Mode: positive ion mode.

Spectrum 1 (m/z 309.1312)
55.0549:5[C4H7+] 57.0342:4[C3H5O+] 59.0499:35[C3H7O+] 67.0549:6[C5H7+] 69.0704:4[C5H9+] 79.0548:7[C6H7+] 81.0704:7[C6H9+] 91.0546:4[C7H7+] 93.0701:5[C7H9+] 95.0497:4[C6H7O+] 95.0860:4[C7H11+] 105.0703:4[C8H9+] 107.0491:3[C7H7O+] 117.0912:6[C6H13O2+] 121.0286:8[C7H5O2+] 153.0407:10[C4H9O6+] 167.0336:4[C8H7O4+] 250.1773:4 274.0921:10 292.2263:4 307.1515:15 309.1303:100[precursor]
Ion formula probably C14H22NaO6+. This ion alone may not settle the call. (p = 0.54). tR 2.4 min.

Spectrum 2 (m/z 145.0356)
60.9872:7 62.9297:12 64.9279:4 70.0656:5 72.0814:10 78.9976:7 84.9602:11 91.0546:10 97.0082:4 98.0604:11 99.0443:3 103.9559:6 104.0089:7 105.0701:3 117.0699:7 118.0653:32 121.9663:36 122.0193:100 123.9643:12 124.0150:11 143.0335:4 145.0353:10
Not annotated. tR 2.4 min.

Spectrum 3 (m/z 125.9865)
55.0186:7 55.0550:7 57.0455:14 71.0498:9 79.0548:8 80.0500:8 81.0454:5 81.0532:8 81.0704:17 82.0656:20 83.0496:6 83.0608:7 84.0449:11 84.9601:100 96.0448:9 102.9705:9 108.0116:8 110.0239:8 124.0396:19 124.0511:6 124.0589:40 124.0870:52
Unknown. tR 2.4 min.

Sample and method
Source: Mus musculus
MS platform: Q Exactive
Run details: material: heart slices; extract: methanol-water (1:1); latitude and longitude as deposited: 35.19 N, 97.44 W; method: C8 column, positive mode, Q Exactive
Dataset: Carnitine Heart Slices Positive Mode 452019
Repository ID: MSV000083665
